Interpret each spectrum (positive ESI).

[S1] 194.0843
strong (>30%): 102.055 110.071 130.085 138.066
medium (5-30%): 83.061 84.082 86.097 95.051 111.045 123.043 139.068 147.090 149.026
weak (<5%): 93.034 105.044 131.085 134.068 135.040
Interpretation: Best ion formula, uncertain: C7H16NO3S+. The call may need more than this one scan. tR 0.3 min.

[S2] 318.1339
strong (>30%): 138.055 [C7H8NO2+]
medium (5-30%): 123.044 [C7H7O2+] 139.058 147.044 [C9H7O2+] 166.086 [C9H12NO2+] 318.133 [C17H20NO5+ (precursor)]
weak (<5%): 165.054 [C9H9O3+] 166.052 168.066 290.102
Interpretation: Best ion formula, uncertain: C17H20NO5+. (p = 0.69). tR 3.0 min.

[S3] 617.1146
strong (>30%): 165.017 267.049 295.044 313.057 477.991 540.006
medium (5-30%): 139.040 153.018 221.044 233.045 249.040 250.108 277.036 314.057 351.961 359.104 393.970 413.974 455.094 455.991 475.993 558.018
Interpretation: Likely formula C28H24O16 ([M+H]+, ion C28H25O16+). tR 3.0 min.

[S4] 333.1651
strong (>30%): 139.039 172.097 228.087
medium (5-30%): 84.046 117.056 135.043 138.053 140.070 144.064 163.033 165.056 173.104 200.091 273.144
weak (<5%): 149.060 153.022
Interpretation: Mass differences fit C2H4O2 to 273.144. Fragments with one fitting formula: 139.039 C7H7O3+. tR 1.7 min.

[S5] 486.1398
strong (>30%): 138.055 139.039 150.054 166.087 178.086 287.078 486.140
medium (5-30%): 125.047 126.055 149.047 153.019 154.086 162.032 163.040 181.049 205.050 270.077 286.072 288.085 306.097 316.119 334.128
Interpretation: Fragments with one fitting formula: 166.087 C9H12NO2+, 139.039 C7H7O3+, 138.055 C7H8NO2+. tR 3.0 min.

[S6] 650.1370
strong (>30%): 277.035 [C13H9O7+] 295.045 [C13H11O8+] 313.056 [C13H13O9+] 335.037
medium (5-30%): 139.041 153.019 [C7H5O4+] 165.017 181.051 221.048 233.042 249.039 [C12H9O6+] 267.051 [C12H11O7+] 296.047 314.055 315.053 317.024 332.031 463.091 [C24H17NO9+•] 481.078 [C24H17O11+] 485.072 [C23H17O12+]
weak (<5%): 250.047
Interpretation: Best ion formula, uncertain: C28H28NO17+. (p = 0.82). tR 2.0 min.

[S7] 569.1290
strong (>30%): 139.039 [C7H7O3+] 273.075 [C15H13O5+]
medium (5-30%): 123.043 151.039 [C8H7O3+] 153.018 [C7H5O4+] 163.039 [C9H7O3+] 181.048 195.086 205.052 217.051 219.064 247.060 [C13H11O5+] 248.091 250.110 262.108 265.070 [C13H13O6+] 266.076 274.080 277.073 285.077 [C16H13O5+] 355.079 399.107 [C21H19O8+]
Interpretation: Best ion formula, uncertain: C28H25O13+. (p = 0.56). tR 3.9 min.
Structure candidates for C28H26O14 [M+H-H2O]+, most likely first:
Prunin 6''-O-gallate, O=C(OCC1OC(Oc2cc(O)c3c(c2)OC(c2ccc(O)cc2)CC3=O)C(O)C(O)C1O)c1cc(O)c(O)c(O)c1, p=0.11
other, p=0.89

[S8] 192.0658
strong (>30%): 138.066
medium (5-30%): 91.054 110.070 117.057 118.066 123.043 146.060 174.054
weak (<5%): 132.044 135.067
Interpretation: Tentatively (2-oxo-2,3-dihydro-1H-indol-3-yl)acetic acid, O=C(O)CC1C(O)=Nc2ccccc21 (C10H9NO3, [M+H]+). tR 2.1 min.

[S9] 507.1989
strong (>30%): 139.039 [C7H7O3+] 165.055 [C9H9O3+] 175.108 [C7H15N2O3+] 333.096
medium (5-30%): 129.102 [C6H13N2O+] 130.050 [C5H8NO3+] 140.045 153.054 158.080 163.041 166.060 177.056 181.051 [C9H9O4+] 334.096
weak (<5%): 195.064 223.059 315.086
Interpretation: Likely formula C24H30N2O10 ([M+H]+, ion C24H31N2O10+). (p = 0.79). tR 3.2 min.

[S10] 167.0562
strong (>30%): 124.050 [C5H6N3O+ (loss of HNCO)]
medium (5-30%): 125.050 139.062 [C5H7N4O+ (loss of CO)] 150.030 [C6H4N3O2+ (loss of NH3)] 153.020 167.057 [C6H7N4O2+ (precursor)]
weak (<5%): 96.046 107.014 120.048 125.070 126.058 138.057 142.062 149.045 [C6H5N4O+ (loss of H2O)] 153.040
Interpretation: Best ion formula, uncertain: C6H7N4O2+. The call may need more than this one scan. (p = 0.80). tR 0.4 min.
Structure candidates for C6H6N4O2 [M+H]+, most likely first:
7-methylxanthine, Cn1cnc2nc(O)nc(O)c21, p=0.09
Cn1c(O)nc(O)c2ncnc1-2 (in silico), p=0.03
other, p=0.88

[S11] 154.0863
strong (>30%): 108.044 [C6H6NO+ (loss of C2H6O)] 108.081 [C7H10N+ (loss of CH2O2)] 111.092 136.076 [C8H10NO+ (loss of H2O)]
medium (5-30%): 80.050 [C5H6N+ (loss of C3H6O2)] 82.054 83.063 96.045 [C5H6NO+ (loss of C3H6O)] 109.051 109.083 126.055 [C6H8NO2+ (loss of C2H4)] 135.028 137.078 154.087 [C8H12NO2+ (precursor)]
weak (<5%): 81.035 81.054 107.062 111.062 121.075 127.058 135.092 136.042
Interpretation: Likely formula C8H11NO2 ([M+H]+, ion C8H12NO2+). (p = 0.83). tR 0.3 min.

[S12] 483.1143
strong (>30%): 139.039 [C7H7O3+] 153.018 [C7H5O4+] 247.061 [C13H11O5+] 275.056 [C14H11O6+] 303.047 321.061 [C15H13O8+]
medium (5-30%): 149.024 [C8H5O3+] 150.028 151.039 [C8H7O3+] 154.024 163.039 [C9H7O3+] 167.034 [C8H7O4+] 195.028 [C9H7O5+] 205.049 [C11H9O4+] 219.029 [C11H7O5+] 248.058 257.044 [C14H9O5+] 261.035 267.046 276.058 277.060 322.066
Interpretation: [M+H]+ of C21H22O13; a weak lead is O=C1c2c(O)cc(OC3OC(CO)C(O)C(O)C3O)cc2OC(c2cc(O)c(O)c(O)c2)C1O or something close to it. Class: Flavonoids. (p = 0.52). tR 0.8 min.

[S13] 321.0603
strong (>30%): 139.038 [C7H7O3+] 149.024 [C8H5O3+] 153.018 [C7H5O4+] 229.050 [C13H9O4+ (loss of C2H4O4)] 247.060 [C13H11O5+ (loss of C2H2O3)]
medium (5-30%): 111.044 [C6H7O2+] 121.030 140.042 150.028 151.039 [C8H7O3+] 154.022 167.033 173.060 [C11H9O2+] 183.037 195.029 [C9H7O5+] 201.054 219.029 [C11H7O5+] 230.050 248.064 257.043 274.046 275.053
Interpretation: Tentatively Dihydromyricetin, O=C1c2c(O)cc(O)cc2OC(c2cc(O)c(O)c(O)c2)C1O (C15H12O8, [M+H]+). Class: Flavonoids. (p = 0.64). tR 2.9 min.
Structure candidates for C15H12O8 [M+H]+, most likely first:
Dihydromyricetin, O=C1c2c(O)cc(O)cc2OC(c2cc(O)c(O)c(O)c2)C1O, p=0.64
O=C1C(O)c2c(O)cc(O)cc2OC1c1ccc(O)c(O)c1O, p=0.15
O=C1c2c(O)cc(O)cc2OC(c2cc(O)c(O)cc2O)C1O, p=0.05
O=C1c2c(O)cc(O)cc2OC(c2c(O)cc(O)cc2O)C1O, p=0.05
other, p=0.11

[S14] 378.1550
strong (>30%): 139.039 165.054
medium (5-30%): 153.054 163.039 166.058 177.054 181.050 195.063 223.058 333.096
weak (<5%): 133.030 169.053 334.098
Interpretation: Mass differences fit C2H7N to 333.096. Fragments with one fitting formula: 139.039 C7H7O3+. tR 1.7 min.

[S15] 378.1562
strong (>30%): 139.039 [C7H7O3+] 165.054 [C9H9O3+]
medium (5-30%): 153.055 [C8H9O3+] 163.040 [C9H7O3+] 166.058 177.054 [C10H9O3+] 181.049 [C9H9O4+] 195.064 223.057 333.098 [C17H17O7+ (loss of C2H7N)]
weak (<5%): 123.044 140.043 164.070 177.021 210.079 315.087 334.097
Interpretation: Best ion formula, uncertain: C19H24NO7+. (p = 0.89). tR 2.6 min.

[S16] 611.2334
strong (>30%): 139.039 [C7H7O3+] 291.087 [C15H15O6+]
medium (5-30%): 123.044 [C7H7O2+] 140.043 147.045 [C9H7O2+] 165.055 [C9H9O3+] 207.065 [C11H11O4+] 292.089
weak (<5%): 124.048 141.091 151.038 166.058 169.050 249.076 273.078
Interpretation: Best ion formula, uncertain: C29H39O14+. (p = 0.76). tR 3.1 min.

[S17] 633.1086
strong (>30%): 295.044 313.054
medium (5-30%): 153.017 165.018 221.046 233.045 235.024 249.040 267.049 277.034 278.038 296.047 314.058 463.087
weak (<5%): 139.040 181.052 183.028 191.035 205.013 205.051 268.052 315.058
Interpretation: Likely formula C28H24O17 ([M+H]+, ion C28H25O17+). tR 1.9 min.

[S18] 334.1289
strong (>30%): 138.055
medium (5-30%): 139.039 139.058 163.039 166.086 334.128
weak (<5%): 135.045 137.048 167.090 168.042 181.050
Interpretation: Fragments with one fitting formula: 139.039 C7H7O3+, 138.055 C7H8NO2+. tR 1.4 min.

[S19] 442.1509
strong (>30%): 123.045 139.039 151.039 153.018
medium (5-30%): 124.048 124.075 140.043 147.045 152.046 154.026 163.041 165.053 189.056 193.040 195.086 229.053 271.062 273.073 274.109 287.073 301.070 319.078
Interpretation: Fragments with one fitting formula: 139.039 C7H7O3+, 123.045 C7H7O2+. tR 4.0 min.

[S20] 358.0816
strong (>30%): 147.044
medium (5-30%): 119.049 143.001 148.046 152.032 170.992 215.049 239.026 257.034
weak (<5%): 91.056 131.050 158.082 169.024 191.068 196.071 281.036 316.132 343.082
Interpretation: Unassigned. tR 3.2 min.

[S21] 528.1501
strong (>30%): 139.038 153.018 [C7H5O4+] 191.070 [C11H11O3+] 208.096 333.097 [C17H17O7+]
medium (5-30%): 163.039 [C9H7O3+] 165.056 177.054 [C10H9O3+] 179.072 181.048 190.089 192.075 196.099 205.050 [C11H9O4+] 209.100 220.098 [C12H14NO3+] 315.086 [C17H15O6+] 340.116 341.102 [C19H17O6+] 358.129 [C19H20NO6+] 485.110 [C24H21O11+ (loss of C2H5N)] 528.152 [C26H26NO11+ (precursor)]
Interpretation: Likely formula C26H25NO11 ([M+H]+, ion C26H26NO11+). Class: Flavonoids. (p = 0.96). tR 2.9 min.
Structure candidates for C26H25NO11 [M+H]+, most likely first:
O=C(OC1Cc2c(O)cc(O)c(C3CCCN3)c2OC1c1cc(O)c(O)c(O)c1)c1cc(O)c(O)c(O)c1 (in silico), p=0.16
O=C(OC1Cc2c(cc(O)c(C3CCCN3)c2O)OC1c1cc(O)c(O)c(O)c1)c1cc(O)c(O)c(O)c1 (in silico), p=0.04
other, p=0.80

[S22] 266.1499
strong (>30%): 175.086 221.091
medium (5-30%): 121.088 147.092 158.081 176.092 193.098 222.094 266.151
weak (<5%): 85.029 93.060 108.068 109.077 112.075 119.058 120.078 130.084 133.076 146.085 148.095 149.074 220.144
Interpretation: Mass differences fit C2H7N to 221.091, C3H9NO2 to 175.086. Fragments with one fitting formula: 147.092 C9H11N2+. tR 0.6 min.

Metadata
Source given for the study: food metagenome
Mass spectrometer: maXis
Preparation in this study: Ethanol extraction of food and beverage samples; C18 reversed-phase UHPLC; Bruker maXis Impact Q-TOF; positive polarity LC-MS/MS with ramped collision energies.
Extract: ethanol
Material: food and beverage
Method: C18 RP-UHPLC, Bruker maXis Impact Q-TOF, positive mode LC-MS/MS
Dataset: Global Foodomics dataset 3500
